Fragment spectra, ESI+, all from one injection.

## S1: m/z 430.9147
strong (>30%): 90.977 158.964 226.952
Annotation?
Likely salt cluster ion: C6H6O12Na7+. (p = 0.84). Elutes at 30.0 min. CE 27.5.

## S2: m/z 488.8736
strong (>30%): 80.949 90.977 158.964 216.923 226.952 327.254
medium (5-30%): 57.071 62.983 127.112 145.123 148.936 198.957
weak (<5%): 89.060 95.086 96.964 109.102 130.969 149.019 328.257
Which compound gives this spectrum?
Likely inorganic or metal-containing ion. (p = 0.80). Elutes at 30.0 min. CE 27.5.

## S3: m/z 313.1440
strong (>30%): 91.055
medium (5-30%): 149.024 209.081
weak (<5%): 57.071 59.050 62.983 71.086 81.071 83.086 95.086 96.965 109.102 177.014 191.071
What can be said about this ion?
[M+H]+ of C19H20O4; probably Benzyl butyl phthalate, CCCCOC(=O)c1ccccc1C(=O)OCc1ccccc1 or a near isomer. Likely class: Benzene and substituted derivatives. (p = 0.81). Elutes at 30.0 min. CE 27.5.
Fragment ions: m/z 57.071 C4H9+; m/z 59.050 C3H7O+; m/z 91.055 C7H7+; m/z 149.024 C8H5O3+ (C11H16O lost); m/z 191.071 C11H11O3+ (C8H10O lost); m/z 209.081 C11H13O4+ (C8H8 lost)
Structure candidates for C19H20O4 [M+H]+, most likely first: Benzyl butyl phthalate, CCCCOC(=O)c1ccccc1C(=O)OCc1ccccc1: 0.81; something else: 0.19

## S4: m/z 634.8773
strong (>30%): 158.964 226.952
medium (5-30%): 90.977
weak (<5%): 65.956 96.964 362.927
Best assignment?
Likely inorganic or metal-containing ion. (p = 0.80). Elutes at 30.0 min. CE 27.5.

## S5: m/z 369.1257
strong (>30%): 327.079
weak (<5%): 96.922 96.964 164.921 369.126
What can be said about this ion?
[M+H]+ of C21H21O4P; best candidate, uncertain: 2-Isopropylphenyl diphenyl phosphate, CC(C)c1ccccc1OP(=O)(Oc1ccccc1)Oc1ccccc1. Likely class: Organic phosphoric acids and derivatives. (p = 0.57). Elutes at 30.0 min. CE 27.5.
Fragment ions: m/z 327.079 C18H16O4P+ (C3H6 lost); m/z 369.126 C21H22O4P+ (precursor)
Structure candidates for C21H21O4P [M+H]+, most likely first: 2-Isopropylphenyl diphenyl phosphate, CC(C)c1ccccc1OP(=O)(Oc1ccccc1)Oc1ccccc1: 0.57; diphenyl (4-propan-2-ylphenyl) phosphate, CC(C)c1ccc(OP(=O)(Oc2ccccc2)Oc2ccccc2)cc1: 0.16; something else: 0.27

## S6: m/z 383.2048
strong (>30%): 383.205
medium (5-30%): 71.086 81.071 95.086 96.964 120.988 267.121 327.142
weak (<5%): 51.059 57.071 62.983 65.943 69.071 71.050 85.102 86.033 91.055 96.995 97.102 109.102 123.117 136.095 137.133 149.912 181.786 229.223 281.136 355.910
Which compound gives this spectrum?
[M+Na]+ of C18H32O7, probably Tributyl citrate, CCCCOC(=O)CC(O)(CC(=O)OCCCC)C(=O)OCCCC. (p = 0.87). Elutes at 30.0 min. CE 27.5.
Fragment ions: m/z 57.071 C4H9+ from *CCCC; m/z 69.071 C5H9+; m/z 71.050 C4H7O+; m/z 71.086 C5H11+; m/z 81.071 C6H9+; m/z 85.102 C6H13+; m/z 91.055 C7H7+; m/z 95.086 C7H11+; m/z 97.102 C7H13+; m/z 109.102 C8H13+; m/z 123.117 C9H15+; m/z 137.133 C10H17+; m/z 267.121 C12H20NaO5+ (C6H12O2 lost); m/z 281.136 C13H22NaO5+ (C5H10O2 lost); m/z 327.142 C14H24NaO7+ (C4H8 lost); m/z 383.205 C18H32NaO7+ (precursor)
Structure candidates for C18H32O7 [M+Na]+, most likely first: Tributyl citrate, CCCCOC(=O)CC(O)(CC(=O)OCCCC)C(=O)OCCCC: 0.87; tris(2-methylpropyl) 2-hydroxypropane-1,2,3-tricarboxylate, CC(C)COC(=O)CC(O)(CC(=O)OCC(C)C)C(=O)OCC(C)C: 0.04; something else: 0.09

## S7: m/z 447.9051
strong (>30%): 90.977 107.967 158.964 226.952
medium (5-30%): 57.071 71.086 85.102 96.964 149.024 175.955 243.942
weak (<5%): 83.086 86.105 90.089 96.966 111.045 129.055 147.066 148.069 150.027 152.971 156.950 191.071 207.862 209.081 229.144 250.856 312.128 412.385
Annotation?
Likely inorganic or metal-containing ion. (p = 0.80). Elutes at 30.0 min. CE 27.5.

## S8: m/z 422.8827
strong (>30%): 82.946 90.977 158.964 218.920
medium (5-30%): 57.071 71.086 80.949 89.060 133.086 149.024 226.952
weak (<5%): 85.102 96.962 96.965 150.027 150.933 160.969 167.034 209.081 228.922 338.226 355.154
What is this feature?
Likely inorganic or metal-containing ion. (p = 0.80). Elutes at 30.0 min. CE 27.5.

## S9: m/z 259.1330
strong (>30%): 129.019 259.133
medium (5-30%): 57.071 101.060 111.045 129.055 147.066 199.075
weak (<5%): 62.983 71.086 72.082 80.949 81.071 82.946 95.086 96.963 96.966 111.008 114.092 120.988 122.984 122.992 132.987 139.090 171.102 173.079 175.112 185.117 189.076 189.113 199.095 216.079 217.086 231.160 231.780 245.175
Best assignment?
Likely magnesium adduct ion: MgC10H23N2O2S+. (p = 0.69). Elutes at 30.0 min. CE 27.5.

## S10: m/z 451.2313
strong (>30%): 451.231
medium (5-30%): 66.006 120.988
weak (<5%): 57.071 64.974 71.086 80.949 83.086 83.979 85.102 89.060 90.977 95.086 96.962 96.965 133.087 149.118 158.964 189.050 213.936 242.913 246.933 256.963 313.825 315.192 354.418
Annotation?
Ion formula C22H36NaO8+; adduct and structure open. Another ion of the same compound would help confirm this. Elutes at 30.0 min. CE 27.5.

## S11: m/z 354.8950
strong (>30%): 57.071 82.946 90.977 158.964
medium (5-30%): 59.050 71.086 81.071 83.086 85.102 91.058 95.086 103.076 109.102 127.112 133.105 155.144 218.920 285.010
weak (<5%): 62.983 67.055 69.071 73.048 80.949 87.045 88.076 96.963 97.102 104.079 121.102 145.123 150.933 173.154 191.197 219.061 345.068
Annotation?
Fragments with one fitting formula: 127.112 C8H15O+, 109.102 C8H13+, 103.076 C5H11O2+, 95.086 C7H11+, 85.102 C6H13+, 83.086 C6H11+. No formula scored well. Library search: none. Elutes at 30.0 min. CE 27.5.

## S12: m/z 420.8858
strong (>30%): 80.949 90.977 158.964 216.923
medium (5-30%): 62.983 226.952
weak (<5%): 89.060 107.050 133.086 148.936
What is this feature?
Likely inorganic or metal-containing ion. (p = 0.80). Elutes at 30.0 min. CE 27.5.

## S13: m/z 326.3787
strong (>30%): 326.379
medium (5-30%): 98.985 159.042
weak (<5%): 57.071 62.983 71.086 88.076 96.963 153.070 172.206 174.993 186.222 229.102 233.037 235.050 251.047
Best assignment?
Ion formula probably C22H48N+. Elutes at 30.1 min. CE 27.5.

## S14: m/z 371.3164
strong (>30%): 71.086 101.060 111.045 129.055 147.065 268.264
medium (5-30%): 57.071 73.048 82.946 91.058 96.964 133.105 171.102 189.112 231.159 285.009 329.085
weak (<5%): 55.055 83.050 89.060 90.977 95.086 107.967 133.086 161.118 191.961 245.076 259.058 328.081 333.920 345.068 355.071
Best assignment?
[M+H]+ of C22H42O4, probably Di(2-ethylhexyl) adipate, CCCCC(CC)COC(=O)CCCCC(=O)OCC(CC)CCCC. (p = 0.85). Elutes at 30.1 min. CE 27.5.
Fragment ions: m/z 55.055 C4H7+; m/z 57.071 C4H9+ from *CCCC; m/z 71.086 C5H11+; m/z 101.060 C5H9O2+; m/z 111.045 C6H7O2+; m/z 129.055 C6H9O3+; m/z 147.065 C6H11O4+; m/z 161.118 C8H17O3+; m/z 171.102 C9H15O3+; m/z 189.112 C9H17O4+ (C13H26 lost); m/z 231.159 C12H23O4+ (C10H20 lost)
Structure candidates for C22H42O4 [M+H]+, most likely first: Di(2-ethylhexyl) adipate, CCCCC(CC)COC(=O)CCCCC(=O)OCC(CC)CCCC: 0.85; something else: 0.15

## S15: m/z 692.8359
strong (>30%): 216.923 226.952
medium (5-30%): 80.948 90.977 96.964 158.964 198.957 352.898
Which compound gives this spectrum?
Likely inorganic or metal-containing ion. (p = 0.80). Elutes at 30.1 min. CE 27.5.

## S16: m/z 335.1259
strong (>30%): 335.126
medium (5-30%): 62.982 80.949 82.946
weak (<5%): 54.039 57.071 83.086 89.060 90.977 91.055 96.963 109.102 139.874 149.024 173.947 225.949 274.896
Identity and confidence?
Ion formula C19H20NaO4+; adduct and structure open. Another ion of the same compound would help confirm this. Elutes at 30.1 min. CE 27.5.

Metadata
Sample origin: Homo sapiens
Acquired on: Thermo Q Exactive Orbitrap
Study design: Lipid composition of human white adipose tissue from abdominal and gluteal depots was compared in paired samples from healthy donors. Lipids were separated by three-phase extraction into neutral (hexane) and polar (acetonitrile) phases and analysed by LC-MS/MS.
Sample: clinical group: healthy; material: adipose tissue; extract: acetonitrile phase (polar lipids); sample source: Gluteal WAT; extraction phase: ACN
Dataset: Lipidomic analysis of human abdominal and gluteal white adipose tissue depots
